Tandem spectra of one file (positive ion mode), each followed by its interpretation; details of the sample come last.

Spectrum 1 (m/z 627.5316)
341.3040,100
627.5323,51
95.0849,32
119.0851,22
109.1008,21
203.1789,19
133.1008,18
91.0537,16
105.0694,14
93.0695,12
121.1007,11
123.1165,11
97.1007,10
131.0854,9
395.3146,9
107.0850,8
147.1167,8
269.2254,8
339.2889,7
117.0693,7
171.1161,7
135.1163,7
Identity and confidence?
Fragments with one fitting formula: 119.0851 C9H11+, 109.1008 C8H13+, 95.0849 C7H11+. RT = 37.5 min

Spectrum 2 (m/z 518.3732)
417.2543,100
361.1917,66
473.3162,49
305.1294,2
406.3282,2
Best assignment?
Not annotated. RT = 37.9 min

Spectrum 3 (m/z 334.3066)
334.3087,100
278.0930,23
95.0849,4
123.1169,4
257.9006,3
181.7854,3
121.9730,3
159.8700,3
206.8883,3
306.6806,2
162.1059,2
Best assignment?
Fragments with one fitting formula: 123.1169 C9H15+, 95.0849 C7H11+. RT = 38.5 min

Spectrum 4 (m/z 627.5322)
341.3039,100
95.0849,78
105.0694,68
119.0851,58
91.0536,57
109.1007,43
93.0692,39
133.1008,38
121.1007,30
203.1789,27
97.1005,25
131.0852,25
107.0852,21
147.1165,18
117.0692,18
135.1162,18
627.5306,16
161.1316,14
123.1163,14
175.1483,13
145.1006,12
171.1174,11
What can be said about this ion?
Fragments with one fitting formula: 119.0851 C9H11+, 105.0694 C8H9+, 95.0849 C7H11+. RT = 38.6 min

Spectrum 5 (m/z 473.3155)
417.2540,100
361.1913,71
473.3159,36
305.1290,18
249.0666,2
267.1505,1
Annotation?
Not annotated. RT = 38.7 min

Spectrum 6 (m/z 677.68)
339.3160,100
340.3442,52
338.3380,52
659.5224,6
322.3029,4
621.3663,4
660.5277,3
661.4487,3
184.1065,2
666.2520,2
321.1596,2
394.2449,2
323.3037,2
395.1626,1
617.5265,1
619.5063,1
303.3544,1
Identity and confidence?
Tentative composition C44H87N2O2+. What was isolated is the M+2 isotope of that ion. RT = 38.8 min

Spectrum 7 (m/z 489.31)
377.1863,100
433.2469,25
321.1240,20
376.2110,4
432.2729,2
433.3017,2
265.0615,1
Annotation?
No annotation. RT = 38.9 min

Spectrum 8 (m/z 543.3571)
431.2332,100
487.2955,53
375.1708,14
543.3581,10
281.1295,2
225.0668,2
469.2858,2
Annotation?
Unassigned. RT = 39.1 min

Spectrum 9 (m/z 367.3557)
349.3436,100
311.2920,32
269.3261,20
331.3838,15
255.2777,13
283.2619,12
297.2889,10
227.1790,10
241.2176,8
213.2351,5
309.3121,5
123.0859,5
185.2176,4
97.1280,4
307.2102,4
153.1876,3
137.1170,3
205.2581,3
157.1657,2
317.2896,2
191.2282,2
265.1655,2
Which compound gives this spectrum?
No confident match or formula. RT = 40.4 min

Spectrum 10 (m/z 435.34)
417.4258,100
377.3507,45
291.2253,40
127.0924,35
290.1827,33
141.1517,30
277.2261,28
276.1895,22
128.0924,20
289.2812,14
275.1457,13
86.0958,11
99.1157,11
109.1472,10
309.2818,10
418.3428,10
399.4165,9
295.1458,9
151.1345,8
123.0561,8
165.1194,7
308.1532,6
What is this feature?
Fragments with one fitting formula: 99.1157 C7H15+, 86.0958 C5H12N+. RT = 40.8 min

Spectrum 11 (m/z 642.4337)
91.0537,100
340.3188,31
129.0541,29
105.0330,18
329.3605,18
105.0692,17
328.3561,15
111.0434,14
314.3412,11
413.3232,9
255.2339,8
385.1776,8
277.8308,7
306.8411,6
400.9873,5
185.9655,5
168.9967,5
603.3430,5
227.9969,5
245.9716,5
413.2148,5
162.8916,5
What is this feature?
Fragments with one fitting formula: 129.0541 C6H9O3+, 105.0692 C8H9+, 91.0537 C7H7+. Commonly read as 91.0537 (benzyl or tropylium), though other structures fit. RT = 41.2 min

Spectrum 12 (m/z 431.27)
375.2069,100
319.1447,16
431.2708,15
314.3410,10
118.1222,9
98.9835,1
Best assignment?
Fragments with one fitting formula: 118.1222 C6H16NO+. RT = 41.6 min

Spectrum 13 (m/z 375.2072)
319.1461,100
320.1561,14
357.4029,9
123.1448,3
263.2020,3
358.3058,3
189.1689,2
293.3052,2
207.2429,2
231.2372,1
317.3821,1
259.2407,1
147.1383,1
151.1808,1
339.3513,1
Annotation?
Unknown. RT = 41.8 min

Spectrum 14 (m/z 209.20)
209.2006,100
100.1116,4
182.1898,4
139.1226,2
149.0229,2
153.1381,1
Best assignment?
Fragments with one fitting formula: 153.1381 C9H17N2+, 139.1226 C8H15N2+, 100.1116 C6H14N+. RT = 41.8 min

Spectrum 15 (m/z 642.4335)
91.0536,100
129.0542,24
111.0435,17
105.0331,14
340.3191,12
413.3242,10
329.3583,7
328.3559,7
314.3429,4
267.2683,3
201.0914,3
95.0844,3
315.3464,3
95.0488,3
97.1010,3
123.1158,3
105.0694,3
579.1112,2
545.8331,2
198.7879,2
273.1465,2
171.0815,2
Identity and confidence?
Fragments with one fitting formula: 129.0542 C6H9O3+, 91.0536 C7H7+. Commonly read as 91.0536 (benzyl or tropylium), though other structures fit. RT = 42.2 min

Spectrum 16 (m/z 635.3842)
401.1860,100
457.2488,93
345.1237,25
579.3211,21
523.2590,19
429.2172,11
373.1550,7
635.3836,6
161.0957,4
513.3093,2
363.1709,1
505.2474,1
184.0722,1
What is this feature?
Not annotated. RT = 42.3 min

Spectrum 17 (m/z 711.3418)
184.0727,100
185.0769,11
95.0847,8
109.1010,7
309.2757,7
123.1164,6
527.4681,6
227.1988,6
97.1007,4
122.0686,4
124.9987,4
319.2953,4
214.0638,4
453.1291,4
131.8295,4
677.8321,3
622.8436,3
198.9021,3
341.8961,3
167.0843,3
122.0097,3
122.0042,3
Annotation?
Fragments with one fitting formula: 123.1164 C9H15+, 109.1010 C8H13+, 95.0847 C7H11+. RT = 42.8 min

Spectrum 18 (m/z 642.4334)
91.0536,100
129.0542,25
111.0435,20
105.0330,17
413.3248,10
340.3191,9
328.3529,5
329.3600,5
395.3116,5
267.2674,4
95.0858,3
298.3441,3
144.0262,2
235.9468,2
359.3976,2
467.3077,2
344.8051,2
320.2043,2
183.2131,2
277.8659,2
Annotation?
Fragments with one fitting formula: 129.0542 C6H9O3+, 91.0536 C7H7+. Commonly read as 91.0536 (benzyl or tropylium), though other structures fit. RT = 43.3 min

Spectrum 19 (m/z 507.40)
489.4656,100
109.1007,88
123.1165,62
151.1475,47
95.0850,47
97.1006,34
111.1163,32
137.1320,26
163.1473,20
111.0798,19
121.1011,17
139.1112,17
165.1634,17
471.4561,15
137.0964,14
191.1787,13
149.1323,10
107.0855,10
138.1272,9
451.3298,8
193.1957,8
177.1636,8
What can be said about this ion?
Fragments with one fitting formula: 151.1475 C11H19+, 123.1165 C9H15+, 109.1007 C8H13+. RT = 43.6 min

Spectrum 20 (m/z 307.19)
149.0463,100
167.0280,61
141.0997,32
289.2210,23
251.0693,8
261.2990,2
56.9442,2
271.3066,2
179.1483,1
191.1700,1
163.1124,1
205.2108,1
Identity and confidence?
Reads as siloxane background ion. RT = 43.7 min

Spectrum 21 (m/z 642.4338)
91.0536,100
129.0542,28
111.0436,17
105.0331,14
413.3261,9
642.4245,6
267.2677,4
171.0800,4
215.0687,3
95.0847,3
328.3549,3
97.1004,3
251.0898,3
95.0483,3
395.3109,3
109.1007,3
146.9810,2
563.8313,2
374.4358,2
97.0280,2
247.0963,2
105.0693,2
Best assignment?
Fragments with one fitting formula: 129.0542 C6H9O3+, 111.0436 C6H7O2+, 91.0536 C7H7+. Commonly read as 91.0536 (benzyl or tropylium), though other structures fit. RT = 44.3 min

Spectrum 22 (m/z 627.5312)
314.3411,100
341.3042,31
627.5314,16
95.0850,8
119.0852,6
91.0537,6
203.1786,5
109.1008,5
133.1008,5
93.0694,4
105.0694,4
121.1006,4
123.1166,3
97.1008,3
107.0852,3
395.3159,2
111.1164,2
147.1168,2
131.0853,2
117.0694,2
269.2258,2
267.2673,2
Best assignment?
Fragments with one fitting formula: 119.0852 C9H11+, 95.0850 C7H11+, 91.0537 C7H7+. RT = 45.1 min

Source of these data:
Source: Homo sapiens
Acquired on: LTQ Orbitrap Velos
Treatment: icMERS-CoV infection
Method: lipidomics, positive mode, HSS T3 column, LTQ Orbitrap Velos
Time: 24 h
Material: primary human microvascular endothelial cells
Extract: MPLEx chloroform phase (lipids)
Dataset: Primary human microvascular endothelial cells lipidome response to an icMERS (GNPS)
